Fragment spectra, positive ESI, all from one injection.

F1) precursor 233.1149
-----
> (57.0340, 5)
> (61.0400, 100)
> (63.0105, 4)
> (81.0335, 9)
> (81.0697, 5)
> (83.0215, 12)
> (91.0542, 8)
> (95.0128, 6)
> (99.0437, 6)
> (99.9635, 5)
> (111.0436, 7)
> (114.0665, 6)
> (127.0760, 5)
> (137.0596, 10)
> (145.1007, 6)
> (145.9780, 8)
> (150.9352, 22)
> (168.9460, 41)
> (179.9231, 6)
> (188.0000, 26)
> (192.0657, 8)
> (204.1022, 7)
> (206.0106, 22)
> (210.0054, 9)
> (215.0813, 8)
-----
Fragments with one fitting formula: 145.1007 C11H13+, 99.0437 C5H7O2+, 95.0128 C5H3O2+, 91.0542 C7H7+, 81.0335 C5H5O+. Eluted at 0.2 min.

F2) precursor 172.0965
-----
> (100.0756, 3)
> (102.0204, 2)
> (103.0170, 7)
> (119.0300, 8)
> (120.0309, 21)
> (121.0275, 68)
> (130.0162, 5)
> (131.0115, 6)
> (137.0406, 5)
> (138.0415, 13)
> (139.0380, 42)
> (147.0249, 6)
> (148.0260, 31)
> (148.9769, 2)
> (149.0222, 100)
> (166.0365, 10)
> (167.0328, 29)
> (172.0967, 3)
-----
Best ion formula, uncertain: C8H14NO3+. Some main peaks are unassigned, so the spectrum may be mixed. Eluted at 0.2 min.

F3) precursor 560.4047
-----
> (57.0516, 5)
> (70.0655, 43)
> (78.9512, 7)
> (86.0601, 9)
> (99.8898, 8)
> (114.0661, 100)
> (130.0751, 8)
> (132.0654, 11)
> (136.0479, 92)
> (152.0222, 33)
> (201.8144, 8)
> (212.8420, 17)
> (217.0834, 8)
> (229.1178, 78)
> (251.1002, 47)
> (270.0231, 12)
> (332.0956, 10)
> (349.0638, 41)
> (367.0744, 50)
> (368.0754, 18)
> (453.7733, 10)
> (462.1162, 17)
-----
Fragments with one fitting formula: 132.0654 C5H10NO3+, 114.0661 C4H8N3O+, 86.0601 C4H8NO+, 70.0655 C4H8N+. Eluted at 0.3 min.

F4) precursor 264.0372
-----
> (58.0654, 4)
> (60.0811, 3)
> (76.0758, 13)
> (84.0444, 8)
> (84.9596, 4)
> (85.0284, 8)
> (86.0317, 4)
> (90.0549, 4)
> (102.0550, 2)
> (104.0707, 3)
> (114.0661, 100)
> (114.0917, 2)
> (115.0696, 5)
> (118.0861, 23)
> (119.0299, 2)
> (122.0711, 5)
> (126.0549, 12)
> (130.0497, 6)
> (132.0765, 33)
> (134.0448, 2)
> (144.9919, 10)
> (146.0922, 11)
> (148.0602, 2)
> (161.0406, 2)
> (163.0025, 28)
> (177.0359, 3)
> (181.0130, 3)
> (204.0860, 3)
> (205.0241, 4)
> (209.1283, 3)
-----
Fragments with one fitting formula: 130.0497 C5H8NO3+, 126.0549 C6H8NO2+, 114.0661 C4H8N3O+, 85.0284 C4H5O2+, 84.0444 C4H6NO+, 76.0758 C3H10NO+. Formula candidates: C7H11N3O6P+ 0.18. Eluted at 0.3 min.

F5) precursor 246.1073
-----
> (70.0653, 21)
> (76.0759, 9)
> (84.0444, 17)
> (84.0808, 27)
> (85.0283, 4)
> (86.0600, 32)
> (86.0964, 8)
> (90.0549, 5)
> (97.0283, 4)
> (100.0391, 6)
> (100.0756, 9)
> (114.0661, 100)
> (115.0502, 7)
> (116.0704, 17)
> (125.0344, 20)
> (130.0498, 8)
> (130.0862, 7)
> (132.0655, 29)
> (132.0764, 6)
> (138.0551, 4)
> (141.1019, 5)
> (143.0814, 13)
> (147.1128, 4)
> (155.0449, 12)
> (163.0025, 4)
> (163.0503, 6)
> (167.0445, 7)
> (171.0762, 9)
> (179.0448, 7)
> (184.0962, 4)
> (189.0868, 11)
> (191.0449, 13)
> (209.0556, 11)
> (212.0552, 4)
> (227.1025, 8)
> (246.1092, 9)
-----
C9H16N3O5+; most likely C9H15N3O5 as [M+H]+. No structure assigned. Eluted at 0.3 min.
Annotated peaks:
  246.1092 C9H16N3O5+ precursor
  189.0868 C7H13N2O4+ loss of C2H3NO
  179.0448 C8H7N2O3+ loss of CH9NO2
  171.0762 C7H11N2O3+ loss of C2H5NO2
  167.0445 C7H7N2O3+ loss of C2H9NO2
  163.0503 C8H7N2O2+ loss of CH9NO3
  155.0449 C6H7N2O3+ loss of C3H9NO2
  147.1128 C6H15N2O2+ loss of C3HNO3
  143.0814 C6H11N2O2+
  141.1019 C7H13N2O+
  138.0551 C7H8NO2+
  132.0764 C4H10N3O2+
  132.0655 C5H10NO3+
  130.0862 C6H12NO2+
  130.0498 C5H8NO3+
  125.0344 C5H5N2O2+
  115.0502 C4H7N2O2+
  114.0661 C4H8N3O+
  100.0756 C5H10NO+
  100.0391 C4H6NO2+
  90.0549 C3H8NO2+
  86.0964 C5H12N+
  86.0600 C4H8NO+
  85.0283 C4H5O2+
  84.0808 C5H10N+
  84.0444 C4H6NO+
  76.0759 C3H10NO+
  70.0653 C4H8N+

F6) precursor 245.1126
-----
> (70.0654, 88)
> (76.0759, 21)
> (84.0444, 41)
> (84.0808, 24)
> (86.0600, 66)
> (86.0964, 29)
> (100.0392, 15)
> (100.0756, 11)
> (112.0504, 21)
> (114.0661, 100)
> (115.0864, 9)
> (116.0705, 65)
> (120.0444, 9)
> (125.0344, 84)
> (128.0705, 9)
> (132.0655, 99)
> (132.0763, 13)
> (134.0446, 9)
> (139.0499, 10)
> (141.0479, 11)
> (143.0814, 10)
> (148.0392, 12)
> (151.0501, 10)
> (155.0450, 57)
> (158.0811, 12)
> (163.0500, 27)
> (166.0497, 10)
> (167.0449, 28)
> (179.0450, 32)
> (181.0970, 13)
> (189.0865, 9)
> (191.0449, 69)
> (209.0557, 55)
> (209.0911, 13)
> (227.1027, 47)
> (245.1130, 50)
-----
C10H17N2O5+; most likely C10H16N2O5 as [M+H]+. No structure assigned. Eluted at 0.3 min.
Annotated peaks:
  245.1130 C10H17N2O5+ precursor
  227.1027 C10H15N2O4+ loss of H2O
  209.0911 C10H13N2O3+ loss of 2 H2O
  189.0865 C7H13N2O4+ loss of C3H4O
  181.0970 C9H13N2O2+ loss of CH2O2 + H2O
  179.0450 C8H7N2O3+ loss of C2H10O2
  167.0449 C7H7N2O3+ loss of C3H10O2
  166.0497 C8H8NO3+ loss of C2H9NO2
  163.0500 C8H7N2O2+ loss of C2H10O3
  158.0811 C7H12NO3+ loss of C3H5NO2
  155.0450 C6H7N2O3+ loss of C4H10O2
  151.0501 C7H7N2O2+ loss of C3H10O3
  148.0392 C8H6NO2+ loss of C2H11NO3
  143.0814 C6H11N2O2+
  139.0499 C6H7N2O2+
  134.0446 C4H8NO4+
  132.0655 C5H10NO3+
  128.0705 C6H10NO2+
  125.0344 C5H5N2O2+
  120.0444 C7H6NO+
  116.0705 C5H10NO2+
  115.0864 C5H11N2O+
  100.0756 C5H10NO+
  100.0392 C4H6NO2+
  86.0964 C5H12N+
  86.0600 C4H8NO+
  84.0808 C5H10N+
  84.0444 C4H6NO+
  76.0759 C3H10NO+
  70.0654 C4H8N+

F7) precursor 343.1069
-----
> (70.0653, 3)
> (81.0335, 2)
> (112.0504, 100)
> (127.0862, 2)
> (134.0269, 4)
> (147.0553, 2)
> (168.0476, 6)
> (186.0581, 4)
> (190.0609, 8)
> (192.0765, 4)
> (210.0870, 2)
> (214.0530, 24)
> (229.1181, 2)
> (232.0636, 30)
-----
C13H19N4O5S+; most likely C13H18N4O5S as [M+H]+. No structure assigned. Eluted at 0.4 min.
Candidates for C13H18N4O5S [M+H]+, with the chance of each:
  Nc1ccn(C2OC(CSCCC(N)C(=O)O)=CC2O)c(=O)n1, p=0.44
  not listed, p=0.56
Annotated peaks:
  232.0636 C9H14NO4S+
  214.0530 C9H12NO3S+
  190.0609 C9H8N3O2+
  168.0476 C8H10NOS+
  112.0504 C4H6N3O+

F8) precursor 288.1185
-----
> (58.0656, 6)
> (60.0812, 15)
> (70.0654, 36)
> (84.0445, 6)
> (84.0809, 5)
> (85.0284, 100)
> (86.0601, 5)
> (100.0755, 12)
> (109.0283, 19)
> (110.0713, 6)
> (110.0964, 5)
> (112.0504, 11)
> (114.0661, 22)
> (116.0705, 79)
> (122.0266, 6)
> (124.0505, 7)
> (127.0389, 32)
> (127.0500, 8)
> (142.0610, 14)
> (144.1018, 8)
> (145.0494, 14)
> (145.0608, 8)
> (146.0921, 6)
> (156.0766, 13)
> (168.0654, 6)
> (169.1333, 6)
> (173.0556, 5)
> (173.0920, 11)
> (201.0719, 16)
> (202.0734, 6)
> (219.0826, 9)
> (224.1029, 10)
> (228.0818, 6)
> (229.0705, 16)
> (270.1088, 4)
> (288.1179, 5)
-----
Tentatively Asp-Gly-Pro, NC(CC(=O)O)C(=O)NCC(=O)N1CCCC1C(=O)O or a related isomer (C11H17N3O6, [M+H]+). Eluted at 0.4 min.
Candidates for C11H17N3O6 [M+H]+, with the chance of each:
  Asp-Gly-Pro, NC(CC(=O)O)C(=O)NCC(=O)N1CCCC1C(=O)O, p=0.41
  not listed, p=0.59
Annotated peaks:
  288.1179 C11H18N3O6+ precursor
  270.1088 C11H16N3O5+ loss of H2O
  229.0705 C10H13O6+ loss of CH5N3
  224.1029 C10H14N3O3+ loss of CH2O2 + H2O
  173.0920 C7H13N2O3+
  173.0556 C6H9N2O4+
  169.1333 C9H17N2O+
  168.0654 C8H10NO3+
  156.0766 C6H10N3O2+
  146.0921 C5H12N3O2+
  145.0608 C5H9N2O3+
  145.0494 C6H9O4+
  144.1018 C7H14NO2+
  142.0610 C5H8N3O2+
  127.0500 C5H7N2O2+
  127.0389 C6H7O3+
  124.0505 C5H6N3O+
  116.0705 C5H10NO2+
  114.0661 C4H8N3O+
  112.0504 C4H6N3O+
  110.0964 C7H12N+
  110.0713 C5H8N3+
  109.0283 C6H5O2+
  100.0755 C5H10NO+
  86.0601 C4H8NO+
  85.0284 C4H5O2+
  84.0809 C5H10N+
  84.0445 C4H6NO+
  70.0654 C4H8N+
  60.0812 C3H10N+
  58.0656 C3H8N+

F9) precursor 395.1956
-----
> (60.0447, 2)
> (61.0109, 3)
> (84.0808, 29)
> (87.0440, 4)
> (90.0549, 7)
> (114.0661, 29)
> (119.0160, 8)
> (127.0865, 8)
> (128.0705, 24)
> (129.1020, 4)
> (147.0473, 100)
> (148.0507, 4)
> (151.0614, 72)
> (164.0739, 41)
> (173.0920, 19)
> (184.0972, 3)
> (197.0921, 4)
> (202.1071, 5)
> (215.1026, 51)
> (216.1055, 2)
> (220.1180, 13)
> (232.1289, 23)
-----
Fragments with one fitting formula: 173.0920 C7H13N2O3+, 151.0614 C6H7N4O+, 128.0705 C6H10NO2+, 127.0865 C6H11N2O+, 114.0661 C4H8N3O+, 90.0549 C3H8NO2+, 84.0808 C5H10N+. Eluted at 0.4 min.

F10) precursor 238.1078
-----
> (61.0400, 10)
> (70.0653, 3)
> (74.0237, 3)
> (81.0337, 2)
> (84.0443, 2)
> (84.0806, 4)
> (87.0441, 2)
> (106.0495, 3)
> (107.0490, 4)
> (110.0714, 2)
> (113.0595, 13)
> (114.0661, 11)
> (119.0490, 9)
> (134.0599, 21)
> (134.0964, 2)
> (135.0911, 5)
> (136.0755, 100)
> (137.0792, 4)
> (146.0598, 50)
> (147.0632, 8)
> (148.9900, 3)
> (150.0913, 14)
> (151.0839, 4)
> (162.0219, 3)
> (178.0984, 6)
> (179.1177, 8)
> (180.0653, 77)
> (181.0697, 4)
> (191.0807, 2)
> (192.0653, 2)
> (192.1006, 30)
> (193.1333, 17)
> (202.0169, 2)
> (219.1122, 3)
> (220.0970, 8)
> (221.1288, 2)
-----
Best ion formula, uncertain: C12H16NO4+. A better scan would help confirm this. Eluted at 0.4 min.
Annotated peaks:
  220.0970 C12H14NO3+ loss of H2O
  180.0653 C9H10NO3+ loss of C3H6O
  150.0913 C9H12NO+ loss of C3H4O3
  146.0598 C9H8NO+ loss of C3H8O3
  136.0755 C8H10NO+
  134.0599 C8H8NO+
  119.0490 C8H7O+
  113.0595 C6H9O2+
  84.0806 C5H10N+

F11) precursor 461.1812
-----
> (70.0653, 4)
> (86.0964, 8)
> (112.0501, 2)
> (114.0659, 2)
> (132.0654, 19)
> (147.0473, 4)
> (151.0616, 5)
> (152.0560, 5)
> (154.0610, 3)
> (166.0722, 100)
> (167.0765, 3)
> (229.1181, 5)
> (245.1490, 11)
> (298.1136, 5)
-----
Fragments with one fitting formula: 166.0722 C6H8N5O+, 151.0616 C6H7N4O+, 132.0654 C5H10NO3+, 86.0964 C5H12N+. Formula candidates: C17H29N6O7S+ 0.12. Eluted at 0.4 min.

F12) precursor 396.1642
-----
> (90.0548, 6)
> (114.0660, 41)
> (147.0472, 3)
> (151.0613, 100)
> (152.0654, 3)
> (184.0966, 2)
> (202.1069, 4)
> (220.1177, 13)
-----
Fragments with one fitting formula: 151.0613 C6H7N4O+, 114.0660 C4H8N3O+, 90.0548 C3H8NO2+. Eluted at 0.4 min.

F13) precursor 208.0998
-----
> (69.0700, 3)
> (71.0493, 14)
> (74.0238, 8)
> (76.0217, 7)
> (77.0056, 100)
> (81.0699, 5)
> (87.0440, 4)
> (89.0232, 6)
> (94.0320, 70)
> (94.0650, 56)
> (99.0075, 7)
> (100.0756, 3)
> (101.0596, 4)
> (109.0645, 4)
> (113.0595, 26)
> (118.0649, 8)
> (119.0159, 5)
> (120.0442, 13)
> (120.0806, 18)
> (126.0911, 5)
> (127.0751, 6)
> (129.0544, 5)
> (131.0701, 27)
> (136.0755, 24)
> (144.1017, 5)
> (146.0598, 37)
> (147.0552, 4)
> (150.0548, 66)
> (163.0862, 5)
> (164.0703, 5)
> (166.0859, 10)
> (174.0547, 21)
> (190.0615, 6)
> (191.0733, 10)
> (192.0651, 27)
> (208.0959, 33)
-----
Fragments with one fitting formula: 131.0701 C6H11O3+, 89.0232 C3H5O3+, 74.0238 C2H4NO2+, 71.0493 C4H7O+. Eluted at 0.5 min.

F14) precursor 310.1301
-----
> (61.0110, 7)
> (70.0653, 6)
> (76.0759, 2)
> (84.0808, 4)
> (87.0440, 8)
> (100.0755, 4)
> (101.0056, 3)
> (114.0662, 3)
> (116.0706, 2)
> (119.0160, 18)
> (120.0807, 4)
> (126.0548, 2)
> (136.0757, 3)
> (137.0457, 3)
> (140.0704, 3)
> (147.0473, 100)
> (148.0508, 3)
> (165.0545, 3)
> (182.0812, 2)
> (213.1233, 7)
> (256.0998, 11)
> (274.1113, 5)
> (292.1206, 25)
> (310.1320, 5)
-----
Losses from the precursor: H2O to 292.1206, 3 H2O to 256.0998. Fragments with one fitting formula: 87.0440 C4H7O2+, 70.0653 C4H8N+. Formula candidates: C12H24NO6S+ 0.18. Eluted at 0.5 min.

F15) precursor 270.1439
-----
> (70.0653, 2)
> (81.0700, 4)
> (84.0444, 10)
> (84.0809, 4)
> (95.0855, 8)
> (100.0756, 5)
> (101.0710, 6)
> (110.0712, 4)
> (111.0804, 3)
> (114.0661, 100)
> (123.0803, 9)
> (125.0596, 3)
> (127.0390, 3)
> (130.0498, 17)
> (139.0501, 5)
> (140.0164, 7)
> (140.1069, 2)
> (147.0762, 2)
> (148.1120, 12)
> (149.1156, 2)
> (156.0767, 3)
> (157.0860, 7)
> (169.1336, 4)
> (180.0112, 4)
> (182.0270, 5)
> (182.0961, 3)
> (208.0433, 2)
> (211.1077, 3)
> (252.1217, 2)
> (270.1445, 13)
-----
Fragments with one fitting formula: 157.0860 C8H13O3+, 139.0501 C6H7N2O2+, 130.0498 C5H8NO3+, 123.0803 C8H11O+, 114.0661 C4H8N3O+, 101.0710 C4H9N2O+, 100.0756 C5H10NO+, 95.0855 C7H11+, 84.0444 C4H6NO+. Formula candidates: C12H20N3O4+ 0.23. Eluted at 0.5 min.

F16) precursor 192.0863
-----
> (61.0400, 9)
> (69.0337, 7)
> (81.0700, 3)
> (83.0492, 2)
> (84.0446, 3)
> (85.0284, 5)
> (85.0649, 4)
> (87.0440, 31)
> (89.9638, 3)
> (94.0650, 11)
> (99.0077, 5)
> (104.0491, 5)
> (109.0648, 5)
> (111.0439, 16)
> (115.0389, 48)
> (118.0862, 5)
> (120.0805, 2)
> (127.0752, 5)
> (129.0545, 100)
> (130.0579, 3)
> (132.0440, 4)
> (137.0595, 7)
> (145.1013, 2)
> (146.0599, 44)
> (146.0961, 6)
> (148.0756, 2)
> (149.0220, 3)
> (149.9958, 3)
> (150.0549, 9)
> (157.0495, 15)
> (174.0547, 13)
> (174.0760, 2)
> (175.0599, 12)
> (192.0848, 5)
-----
C7H14NO5+; most likely C7H10O5 as [M+NH4]+. No structure assigned. Eluted at 0.5 min.
Annotated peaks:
  192.0848 C7H14NO5+ precursor
  175.0599 C7H11O5+ loss of NH3
  157.0495 C7H9O4+ loss of H2O + NH3
  129.0545 C6H9O3+ loss of CH5NO2
  115.0389 C5H7O3+ loss of C2H7NO2
  111.0439 C6H7O2+ loss of CH7NO3
  99.0077 C4H3O3+ loss of C3H11NO2
  87.0440 C4H7O2+
  85.0284 C4H5O2+
  69.0337 C4H5O+

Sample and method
Organism or sample type: Homo sapiens
MS platform: Q Exactive
Run details: clinical group: type 1 diabetes, overweight; method: C18 RP-UHPLC, positive mode, Q Exactive; material: urine
Dataset: IIN - Seed Urine Data
Keywords: Urine, Diabetes, Human
